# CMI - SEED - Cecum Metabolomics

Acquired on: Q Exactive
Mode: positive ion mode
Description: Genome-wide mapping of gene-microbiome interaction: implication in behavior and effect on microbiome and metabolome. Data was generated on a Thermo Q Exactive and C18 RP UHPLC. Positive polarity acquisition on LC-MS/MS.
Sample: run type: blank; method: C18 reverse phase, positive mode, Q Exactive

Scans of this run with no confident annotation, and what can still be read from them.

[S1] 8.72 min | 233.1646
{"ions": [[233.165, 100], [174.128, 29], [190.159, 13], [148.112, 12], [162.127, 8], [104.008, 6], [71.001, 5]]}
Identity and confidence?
C14H21N2O+; most likely C14H20N2O as [M+H]+. No structure assigned. (p = 0.71).
Fragment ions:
- m/z 233.165 precursor
- m/z 190.159 C13H20N+ loss of HNCO
- m/z 174.128 C12H16N+ loss of C2H5NO
- m/z 162.127 C11H16N+ loss of C3H5NO
- m/z 148.112 C10H14N+ loss of C4H7NO

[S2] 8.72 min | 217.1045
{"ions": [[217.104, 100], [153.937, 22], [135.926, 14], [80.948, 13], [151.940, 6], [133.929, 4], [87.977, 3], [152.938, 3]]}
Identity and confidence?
Likely inorganic or metal-containing ion. (p = 0.80)

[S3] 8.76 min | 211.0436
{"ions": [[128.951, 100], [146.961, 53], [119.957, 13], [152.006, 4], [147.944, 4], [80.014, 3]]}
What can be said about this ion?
Likely inorganic or metal-containing ion. (p = 0.80)

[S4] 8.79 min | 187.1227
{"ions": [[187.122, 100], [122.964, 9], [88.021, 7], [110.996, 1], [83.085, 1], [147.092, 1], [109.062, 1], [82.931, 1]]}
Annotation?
Unknown.

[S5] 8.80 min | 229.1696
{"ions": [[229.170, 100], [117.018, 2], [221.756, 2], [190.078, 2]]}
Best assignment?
Tentative composition C15H21N2+. A better scan would help confirm this.

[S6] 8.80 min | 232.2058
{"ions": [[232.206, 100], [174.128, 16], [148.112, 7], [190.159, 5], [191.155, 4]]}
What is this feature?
C16H26N+; most likely C16H25N as [M+H]+. No structure assigned. (p = 0.80).
Fragment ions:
- m/z 232.206 precursor
- m/z 190.159 C13H20N+ loss of C3H6
- m/z 174.128 C12H16N+ loss of C4H10
- m/z 148.112 C10H14N+ loss of C6H12

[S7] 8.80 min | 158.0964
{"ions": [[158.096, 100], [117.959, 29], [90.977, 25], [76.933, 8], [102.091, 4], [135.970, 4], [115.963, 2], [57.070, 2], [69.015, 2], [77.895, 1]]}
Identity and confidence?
Likely inorganic or metal-containing ion. A better scan would help confirm this. (p = 0.78)

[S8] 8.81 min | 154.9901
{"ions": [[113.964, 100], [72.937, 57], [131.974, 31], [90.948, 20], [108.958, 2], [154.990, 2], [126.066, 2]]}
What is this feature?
Likely inorganic or metal-containing ion. (p = 0.80)

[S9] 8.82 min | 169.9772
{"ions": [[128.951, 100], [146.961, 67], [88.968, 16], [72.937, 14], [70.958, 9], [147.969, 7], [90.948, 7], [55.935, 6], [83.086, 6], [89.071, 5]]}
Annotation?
Likely inorganic or metal-containing ion. (p = 0.80)

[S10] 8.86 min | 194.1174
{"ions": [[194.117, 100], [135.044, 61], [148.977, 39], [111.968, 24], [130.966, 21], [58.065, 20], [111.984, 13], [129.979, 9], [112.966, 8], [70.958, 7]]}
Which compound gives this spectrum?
C11H16NO2+; most likely C11H16NO2 as [M]+. No structure assigned.

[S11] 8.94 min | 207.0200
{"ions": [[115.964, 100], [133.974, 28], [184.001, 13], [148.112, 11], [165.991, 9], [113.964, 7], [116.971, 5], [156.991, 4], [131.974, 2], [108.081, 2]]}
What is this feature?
Likely inorganic or metal-containing ion. A better scan would help confirm this. (p = 0.78)

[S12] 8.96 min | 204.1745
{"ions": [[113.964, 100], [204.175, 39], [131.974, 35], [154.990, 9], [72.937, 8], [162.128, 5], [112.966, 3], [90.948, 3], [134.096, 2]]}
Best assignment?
Tentative composition C14H22N+. This spectrum alone may not be enough to confirm it. Much of the strong signal is not assigned to this ion.

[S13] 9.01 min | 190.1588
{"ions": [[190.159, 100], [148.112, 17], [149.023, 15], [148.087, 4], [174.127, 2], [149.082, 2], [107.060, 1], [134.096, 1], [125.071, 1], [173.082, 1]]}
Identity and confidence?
The ion is C13H20N+.

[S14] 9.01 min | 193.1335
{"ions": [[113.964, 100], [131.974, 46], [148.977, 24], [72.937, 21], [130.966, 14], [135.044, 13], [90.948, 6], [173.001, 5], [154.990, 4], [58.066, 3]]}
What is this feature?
Tentative composition C11H17N2O+. A better scan would help confirm this. Much of the strong signal is not assigned to this ion.

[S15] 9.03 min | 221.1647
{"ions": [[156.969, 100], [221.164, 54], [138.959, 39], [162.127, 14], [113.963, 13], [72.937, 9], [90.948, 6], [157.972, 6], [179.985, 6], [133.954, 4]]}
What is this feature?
Likely inorganic or metal-containing ion. (p = 0.80)

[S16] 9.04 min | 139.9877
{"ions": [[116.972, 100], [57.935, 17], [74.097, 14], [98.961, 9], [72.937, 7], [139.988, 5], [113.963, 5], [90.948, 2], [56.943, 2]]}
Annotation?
Reads as nickel adduct ion (NiC4H6N2+). (p = 0.60)

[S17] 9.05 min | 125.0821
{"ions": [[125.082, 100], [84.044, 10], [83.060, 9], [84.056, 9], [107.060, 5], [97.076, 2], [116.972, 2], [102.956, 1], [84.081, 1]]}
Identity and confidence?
Tentative composition C5H9N4+.

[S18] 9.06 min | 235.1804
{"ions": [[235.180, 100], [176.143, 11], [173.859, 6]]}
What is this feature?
C14H23N2O+; most likely C14H22N2O as [M+H]+. No structure assigned. A better scan would help confirm this. (p = 0.72).
Fragment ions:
- m/z 235.180 precursor
- m/z 176.143 C12H18N+ loss of C2H5NO

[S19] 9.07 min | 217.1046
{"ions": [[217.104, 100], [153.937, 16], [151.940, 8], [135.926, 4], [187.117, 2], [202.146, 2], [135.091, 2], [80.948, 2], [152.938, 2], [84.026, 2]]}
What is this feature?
Likely inorganic or metal-containing ion. (p = 0.80)

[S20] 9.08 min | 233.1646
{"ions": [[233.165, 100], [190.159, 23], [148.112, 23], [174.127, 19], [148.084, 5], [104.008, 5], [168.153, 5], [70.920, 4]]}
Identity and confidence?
C14H21N2O+; most likely C14H20N2O as [M+H]+. No structure assigned. (p = 0.76).
Fragment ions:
- m/z 233.165 precursor
- m/z 190.159 C13H20N+ loss of HNCO
- m/z 174.127 C12H16N+ loss of C2H5NO
- m/z 148.112 C10H14N+ loss of C4H7NO

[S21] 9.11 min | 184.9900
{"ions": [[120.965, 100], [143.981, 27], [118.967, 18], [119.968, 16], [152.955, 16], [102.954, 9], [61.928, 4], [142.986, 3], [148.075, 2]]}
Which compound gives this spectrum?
Likely inorganic or metal-containing ion. (p = 0.80)

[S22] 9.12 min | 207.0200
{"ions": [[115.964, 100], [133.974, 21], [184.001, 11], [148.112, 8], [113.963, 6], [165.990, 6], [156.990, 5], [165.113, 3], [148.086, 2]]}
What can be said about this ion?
Likely inorganic or metal-containing ion. A better scan would help confirm this. (p = 0.78)

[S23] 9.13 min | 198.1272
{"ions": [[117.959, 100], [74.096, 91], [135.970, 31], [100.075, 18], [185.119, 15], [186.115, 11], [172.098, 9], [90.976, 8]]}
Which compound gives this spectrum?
The ion is C14H16N+. A better scan would help confirm this. Much of the strong signal is not assigned to this ion.

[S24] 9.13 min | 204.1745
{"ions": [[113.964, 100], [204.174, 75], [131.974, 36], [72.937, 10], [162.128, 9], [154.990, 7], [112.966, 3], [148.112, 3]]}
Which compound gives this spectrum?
Tentative composition C14H22N+. This spectrum alone may not be enough to confirm it. Much of the strong signal is not assigned to this ion.

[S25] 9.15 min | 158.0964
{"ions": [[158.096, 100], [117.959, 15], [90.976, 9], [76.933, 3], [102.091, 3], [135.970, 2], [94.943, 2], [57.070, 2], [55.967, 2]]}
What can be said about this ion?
Likely inorganic or metal-containing ion. A better scan would help confirm this. (p = 0.78)

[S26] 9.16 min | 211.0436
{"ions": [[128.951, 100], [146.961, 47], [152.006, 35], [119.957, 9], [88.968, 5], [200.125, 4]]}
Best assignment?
Likely inorganic or metal-containing ion. (p = 0.80)

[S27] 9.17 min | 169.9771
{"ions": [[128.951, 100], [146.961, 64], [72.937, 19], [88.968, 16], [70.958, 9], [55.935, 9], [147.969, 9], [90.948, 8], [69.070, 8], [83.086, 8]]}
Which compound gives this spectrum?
Likely inorganic or metal-containing ion. (p = 0.80)

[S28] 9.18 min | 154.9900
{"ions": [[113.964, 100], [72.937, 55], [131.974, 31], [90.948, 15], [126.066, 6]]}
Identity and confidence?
Likely inorganic or metal-containing ion. (p = 0.80)

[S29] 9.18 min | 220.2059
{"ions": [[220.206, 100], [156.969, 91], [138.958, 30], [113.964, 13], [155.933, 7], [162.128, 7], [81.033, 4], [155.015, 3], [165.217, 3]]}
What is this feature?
Likely inorganic or metal-containing ion. (p = 0.80)

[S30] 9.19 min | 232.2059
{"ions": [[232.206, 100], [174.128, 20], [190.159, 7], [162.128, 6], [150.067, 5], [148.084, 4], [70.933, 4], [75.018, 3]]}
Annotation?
C16H26N+; most likely C16H25N as [M+H]+. No structure assigned. (p = 0.85).
Fragment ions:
- m/z 232.206 precursor
- m/z 190.159 C13H20N+ loss of C3H6
- m/z 174.128 C12H16N+ loss of C4H10
- m/z 162.128 C11H16N+ loss of C5H10

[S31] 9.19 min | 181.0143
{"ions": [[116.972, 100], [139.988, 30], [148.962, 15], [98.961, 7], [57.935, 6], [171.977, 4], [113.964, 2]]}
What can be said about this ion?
Likely inorganic or metal-containing ion. (p = 0.80)

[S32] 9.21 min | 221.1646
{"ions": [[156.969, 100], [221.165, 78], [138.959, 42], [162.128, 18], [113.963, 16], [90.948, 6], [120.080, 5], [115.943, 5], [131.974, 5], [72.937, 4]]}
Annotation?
Likely inorganic or metal-containing ion. (p = 0.80)

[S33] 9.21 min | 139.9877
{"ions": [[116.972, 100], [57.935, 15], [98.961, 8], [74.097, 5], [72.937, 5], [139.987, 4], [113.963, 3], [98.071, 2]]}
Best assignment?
Reads as nickel adduct ion (NiC4H6N2+). (p = 0.60)

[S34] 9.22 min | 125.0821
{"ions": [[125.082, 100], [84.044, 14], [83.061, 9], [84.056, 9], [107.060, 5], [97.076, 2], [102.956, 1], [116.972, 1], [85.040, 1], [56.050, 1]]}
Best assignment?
Tentative composition C5H9N4+.
